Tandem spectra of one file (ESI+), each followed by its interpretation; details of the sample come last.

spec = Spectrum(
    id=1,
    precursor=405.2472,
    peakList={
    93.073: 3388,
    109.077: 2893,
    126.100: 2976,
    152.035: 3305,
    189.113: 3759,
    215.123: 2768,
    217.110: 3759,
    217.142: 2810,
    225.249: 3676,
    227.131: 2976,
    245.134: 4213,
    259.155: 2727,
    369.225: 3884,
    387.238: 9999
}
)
Tentative composition C21H35F2O5+. This scan alone may not settle the call. Some main peaks are unassigned, so the spectrum may be mixed. RT = 258 s

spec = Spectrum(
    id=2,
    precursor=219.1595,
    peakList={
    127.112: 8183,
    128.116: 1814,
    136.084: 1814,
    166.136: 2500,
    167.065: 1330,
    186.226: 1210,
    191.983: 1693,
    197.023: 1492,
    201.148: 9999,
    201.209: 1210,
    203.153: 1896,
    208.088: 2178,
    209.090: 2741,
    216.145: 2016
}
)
A weak lead: MG 8:0, C11H22O4, [M+H]+. RT = 262 s.
Peaks: 201.148 C11H21O3+ (loss of H2O); 127.112 C8H15O+ (loss of C3H8O3)

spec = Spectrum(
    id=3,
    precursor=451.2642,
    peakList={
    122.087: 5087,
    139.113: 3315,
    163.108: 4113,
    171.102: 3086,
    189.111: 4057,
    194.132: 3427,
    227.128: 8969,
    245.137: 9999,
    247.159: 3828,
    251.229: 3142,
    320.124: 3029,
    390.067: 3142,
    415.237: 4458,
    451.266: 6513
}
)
Low-mass fragments fit 139.113 C9H15O+. RT = 262 s

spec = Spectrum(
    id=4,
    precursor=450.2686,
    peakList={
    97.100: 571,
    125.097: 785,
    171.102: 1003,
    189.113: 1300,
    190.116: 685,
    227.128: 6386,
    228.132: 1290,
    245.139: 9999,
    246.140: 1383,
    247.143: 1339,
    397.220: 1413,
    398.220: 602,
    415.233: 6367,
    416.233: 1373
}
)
Tentative composition C21H40NO9+. RT = 263 s.
Peaks: 415.233 C21H35O8+ (loss of H2O + NH3); 398.220 C20H32NO7+ (loss of CH8O2); 397.220 C21H33O7+ (loss of 2 H2O + NH3); 245.139 C12H21O5+; 227.128 C12H19O4+; 189.113 C9H17O4+; 171.102 C9H15O3+; 125.097 C8H13O+; 97.100 C7H13+

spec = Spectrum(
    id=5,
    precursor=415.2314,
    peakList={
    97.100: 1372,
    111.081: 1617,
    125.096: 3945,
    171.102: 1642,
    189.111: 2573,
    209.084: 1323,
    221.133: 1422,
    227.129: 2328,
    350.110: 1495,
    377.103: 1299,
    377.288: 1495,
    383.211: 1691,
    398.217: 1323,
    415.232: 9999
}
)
Tentative composition C21H35O8+. Another ion of the same compound would help confirm this. RT = 264 s

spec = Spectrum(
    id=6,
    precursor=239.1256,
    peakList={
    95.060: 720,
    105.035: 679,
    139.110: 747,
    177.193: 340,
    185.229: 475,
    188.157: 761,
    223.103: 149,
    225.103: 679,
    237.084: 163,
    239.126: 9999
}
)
Tentative composition C13H19O4+. This scan alone may not settle the call. RT = 265 s

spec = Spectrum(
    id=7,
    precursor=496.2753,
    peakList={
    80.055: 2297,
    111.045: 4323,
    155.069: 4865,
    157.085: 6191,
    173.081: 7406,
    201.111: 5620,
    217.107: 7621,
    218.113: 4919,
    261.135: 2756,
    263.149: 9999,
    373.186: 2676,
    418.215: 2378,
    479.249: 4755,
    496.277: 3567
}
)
Mass differences fit NH3 to 479.249. Low-mass fragments fit 111.045 C6H7O2+. RT = 266 s

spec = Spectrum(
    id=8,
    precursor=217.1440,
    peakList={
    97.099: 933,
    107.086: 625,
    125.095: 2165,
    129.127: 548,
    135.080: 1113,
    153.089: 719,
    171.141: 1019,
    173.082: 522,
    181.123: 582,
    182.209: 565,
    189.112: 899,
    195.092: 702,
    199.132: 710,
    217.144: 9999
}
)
Ion C11H21O4+, likely [M+H]+ of C11H20O4; structure open. RT = 266 s

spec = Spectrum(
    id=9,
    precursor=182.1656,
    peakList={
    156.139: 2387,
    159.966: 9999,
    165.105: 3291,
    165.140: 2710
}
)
Tentative composition C10H20N3+. This scan alone may not settle the call. Some main peaks are unassigned, so the spectrum may be mixed. RT = 267 s

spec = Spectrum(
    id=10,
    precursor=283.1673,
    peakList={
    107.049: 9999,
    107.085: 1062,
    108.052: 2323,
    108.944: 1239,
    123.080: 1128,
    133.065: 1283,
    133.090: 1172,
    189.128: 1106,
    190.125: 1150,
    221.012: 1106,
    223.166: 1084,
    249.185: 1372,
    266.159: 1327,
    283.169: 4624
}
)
Ion formula C19H23O2+; adduct and structure open. This scan alone may not settle the call. RT = 268 s.
Peaks: 283.169 C19H23O2+ precursor; 189.128 C13H17O+ (loss of C6H6O); 133.065 C9H9O+; 123.080 C8H11O+; 107.085 C8H11+; 107.049 C7H7O+

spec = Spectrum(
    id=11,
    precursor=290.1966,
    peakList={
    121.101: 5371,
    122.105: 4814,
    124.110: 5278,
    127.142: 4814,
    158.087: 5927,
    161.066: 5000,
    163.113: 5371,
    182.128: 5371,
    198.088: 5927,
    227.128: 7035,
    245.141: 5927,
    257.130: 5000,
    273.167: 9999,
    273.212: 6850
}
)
Tentative composition C14H28NO5+. This scan alone may not settle the call. Some main peaks are unassigned, so the spectrum may be mixed. RT = 268 s

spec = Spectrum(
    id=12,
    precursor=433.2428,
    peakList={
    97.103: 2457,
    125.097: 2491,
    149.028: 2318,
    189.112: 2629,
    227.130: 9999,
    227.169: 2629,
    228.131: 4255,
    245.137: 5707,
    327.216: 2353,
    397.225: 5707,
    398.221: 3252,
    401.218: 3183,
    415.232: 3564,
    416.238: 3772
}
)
Tentative composition C21H37O9+. This scan alone may not settle the call. RT = 269 s

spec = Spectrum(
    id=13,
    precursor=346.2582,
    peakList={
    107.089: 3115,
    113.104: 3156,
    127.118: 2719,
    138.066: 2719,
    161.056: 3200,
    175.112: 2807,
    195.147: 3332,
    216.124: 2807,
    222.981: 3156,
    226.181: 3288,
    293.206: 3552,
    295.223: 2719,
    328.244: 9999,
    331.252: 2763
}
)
Tentative composition C18H36NO5+. This scan alone may not settle the call. Some main peaks are unassigned, so the spectrum may be mixed. RT = 271 s

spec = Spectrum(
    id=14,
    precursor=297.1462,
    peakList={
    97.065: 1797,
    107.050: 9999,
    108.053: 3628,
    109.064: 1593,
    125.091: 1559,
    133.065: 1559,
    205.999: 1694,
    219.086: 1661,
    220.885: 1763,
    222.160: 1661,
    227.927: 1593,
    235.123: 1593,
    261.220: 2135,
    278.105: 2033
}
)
Tentative composition C19H21O3+. This scan alone may not settle the call. Some main peaks are unassigned, so the spectrum may be mixed. RT = 272 s

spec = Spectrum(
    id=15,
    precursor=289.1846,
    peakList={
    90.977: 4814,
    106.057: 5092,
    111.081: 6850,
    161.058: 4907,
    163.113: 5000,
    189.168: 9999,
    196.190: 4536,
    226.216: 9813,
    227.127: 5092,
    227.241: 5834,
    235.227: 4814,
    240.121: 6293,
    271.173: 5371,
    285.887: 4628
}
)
Mass differences fit H2O to 271.173. Low-mass fragments fit 111.081 C7H11O+. RT = 276 s

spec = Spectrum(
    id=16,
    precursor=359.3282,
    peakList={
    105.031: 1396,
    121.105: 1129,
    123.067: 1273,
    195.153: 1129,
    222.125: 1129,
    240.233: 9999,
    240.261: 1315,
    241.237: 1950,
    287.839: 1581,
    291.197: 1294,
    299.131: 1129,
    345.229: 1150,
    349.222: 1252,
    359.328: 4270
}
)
Ion formula C20H43N2O3+; adduct and structure open. This scan alone may not settle the call. Some main peaks are unassigned, so the spectrum may be mixed. RT = 277 s

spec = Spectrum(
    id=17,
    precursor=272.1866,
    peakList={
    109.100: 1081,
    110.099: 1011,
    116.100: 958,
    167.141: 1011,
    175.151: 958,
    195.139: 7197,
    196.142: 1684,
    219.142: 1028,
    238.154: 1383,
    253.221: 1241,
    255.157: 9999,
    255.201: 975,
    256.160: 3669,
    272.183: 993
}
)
Tentative composition C14H26NO4+. This scan alone may not settle the call. RT = 278 s.
Peaks: 272.183 C14H26NO4+ precursor; 255.157 C14H23O4+ (loss of NH3); 195.139 C12H19O2+ (loss of C2H7NO2); 109.100 C8H13+

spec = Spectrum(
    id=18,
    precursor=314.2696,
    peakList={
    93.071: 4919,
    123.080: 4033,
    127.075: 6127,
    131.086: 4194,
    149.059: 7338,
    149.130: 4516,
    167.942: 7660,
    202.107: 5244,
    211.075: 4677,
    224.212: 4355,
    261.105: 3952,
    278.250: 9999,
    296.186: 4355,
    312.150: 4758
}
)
Tentative composition C18H36NO3+. Some main peaks are unassigned, so the spectrum may be mixed. RT = 278 s

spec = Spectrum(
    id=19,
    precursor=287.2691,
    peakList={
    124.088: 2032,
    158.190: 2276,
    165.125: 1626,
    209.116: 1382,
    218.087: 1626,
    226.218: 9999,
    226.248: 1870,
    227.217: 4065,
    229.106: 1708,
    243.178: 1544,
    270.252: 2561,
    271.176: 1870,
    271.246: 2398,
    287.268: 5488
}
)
Tentative composition C16H35N2O2+. This scan alone may not settle the call. Some main peaks are unassigned, so the spectrum may be mixed. RT = 279 s

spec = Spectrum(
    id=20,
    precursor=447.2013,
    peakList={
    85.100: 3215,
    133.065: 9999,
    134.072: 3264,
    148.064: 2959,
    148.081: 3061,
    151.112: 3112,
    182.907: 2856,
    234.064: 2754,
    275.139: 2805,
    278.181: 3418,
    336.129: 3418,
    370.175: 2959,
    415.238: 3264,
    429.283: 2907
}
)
Tentative composition C24H31O8+. This scan alone may not settle the call. Some main peaks are unassigned, so the spectrum may be mixed. RT = 280 s

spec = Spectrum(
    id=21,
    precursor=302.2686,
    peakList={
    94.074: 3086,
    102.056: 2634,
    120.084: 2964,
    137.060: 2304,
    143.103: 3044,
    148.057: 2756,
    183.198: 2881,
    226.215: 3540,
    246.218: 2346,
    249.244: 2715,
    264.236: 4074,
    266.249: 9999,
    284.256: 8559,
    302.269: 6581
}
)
Tentative composition C17H36NO3+. RT = 281 s

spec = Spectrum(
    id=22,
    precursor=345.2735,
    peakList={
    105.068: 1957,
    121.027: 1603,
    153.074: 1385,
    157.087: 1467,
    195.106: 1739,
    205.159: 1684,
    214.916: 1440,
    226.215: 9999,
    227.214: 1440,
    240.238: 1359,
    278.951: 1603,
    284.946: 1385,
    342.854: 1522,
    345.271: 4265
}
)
Tentatively CCCCCCCCCCCC(=O)NCCN(CCO)CC(=O)O or a related isomer (C18H36N2O4, [M+H]+). Some main peaks are unassigned, so the spectrum may be mixed. RT = 282 s

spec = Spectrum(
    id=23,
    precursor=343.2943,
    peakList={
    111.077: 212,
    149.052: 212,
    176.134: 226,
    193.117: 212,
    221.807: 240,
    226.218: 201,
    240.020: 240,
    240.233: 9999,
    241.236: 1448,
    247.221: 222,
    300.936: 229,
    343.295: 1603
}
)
Ion formula C19H39N2O3+; adduct and structure open. This scan alone may not settle the call. RT = 283 s.
Peaks: 343.295 C19H39N2O3+ precursor; 240.233 C15H30NO+

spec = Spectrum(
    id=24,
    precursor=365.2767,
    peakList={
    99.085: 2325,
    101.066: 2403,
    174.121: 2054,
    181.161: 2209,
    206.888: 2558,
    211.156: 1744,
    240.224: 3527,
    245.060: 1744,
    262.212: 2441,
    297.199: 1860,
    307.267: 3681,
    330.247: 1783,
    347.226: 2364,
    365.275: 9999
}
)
Tentative composition C19H38N2NaO3+. This scan alone may not settle the call. Some main peaks are unassigned, so the spectrum may be mixed. RT = 284 s

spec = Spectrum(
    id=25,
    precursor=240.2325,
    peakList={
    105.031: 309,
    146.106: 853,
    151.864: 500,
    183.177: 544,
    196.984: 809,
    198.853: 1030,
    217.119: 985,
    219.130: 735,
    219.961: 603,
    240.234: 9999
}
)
Tentative composition C15H30NO+. Possibly formed in the source. RT = 286 s

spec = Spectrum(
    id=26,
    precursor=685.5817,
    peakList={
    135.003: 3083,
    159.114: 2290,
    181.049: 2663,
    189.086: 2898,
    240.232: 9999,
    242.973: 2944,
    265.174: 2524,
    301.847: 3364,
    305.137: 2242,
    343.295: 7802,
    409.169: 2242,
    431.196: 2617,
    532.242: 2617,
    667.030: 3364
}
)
Ion formula C38H77N4O6+; adduct and structure open. This scan alone may not settle the call. RT = 286 s

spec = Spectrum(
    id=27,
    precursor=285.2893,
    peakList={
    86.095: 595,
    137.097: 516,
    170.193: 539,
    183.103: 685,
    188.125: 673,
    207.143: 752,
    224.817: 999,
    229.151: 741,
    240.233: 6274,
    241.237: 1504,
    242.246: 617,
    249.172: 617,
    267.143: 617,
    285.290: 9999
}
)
Ion C17H37N2O+, likely [M+H]+ of C17H36N2O; structure open. This scan alone may not settle the call. RT = 289 s.
Peaks: 285.290 C17H37N2O+ precursor; 242.246 C15H32NO+ (loss of C2H5N); 240.233 C15H30NO+ (loss of C2H7N); 137.097 C9H13O+; 86.095 C5H12N+
Candidates for C17H36N2O [M+H]+, with the chance of each: N-[3-(Dimethylamino)propyl]dodecanamide, CCCCCCCCCCCC(=O)NCCCN(C)C: 0.15; none of these: 0.85

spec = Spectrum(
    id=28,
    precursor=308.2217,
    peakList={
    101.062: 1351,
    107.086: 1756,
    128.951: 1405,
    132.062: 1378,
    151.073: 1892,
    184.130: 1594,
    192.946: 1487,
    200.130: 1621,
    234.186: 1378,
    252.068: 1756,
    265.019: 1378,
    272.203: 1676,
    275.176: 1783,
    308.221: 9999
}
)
Tentative composition C18H30NO3+. RT = 289 s

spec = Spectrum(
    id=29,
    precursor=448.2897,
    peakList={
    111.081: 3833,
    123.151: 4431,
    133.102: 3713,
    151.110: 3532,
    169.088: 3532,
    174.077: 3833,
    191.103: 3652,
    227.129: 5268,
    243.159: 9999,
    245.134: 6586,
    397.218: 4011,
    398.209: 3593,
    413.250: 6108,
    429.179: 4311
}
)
Tentative composition C22H42NO8+. This spectrum alone may not be enough to confirm it. RT = 290 s

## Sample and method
Species: Homo sapiens
Mass spectrometer: maXis
Material: skin swab, Face
Method: C18 positive ESI, maXis Q-TOF
Clinical group: healthy
Time: week 5.5
Treatment: common beauty products applied
Data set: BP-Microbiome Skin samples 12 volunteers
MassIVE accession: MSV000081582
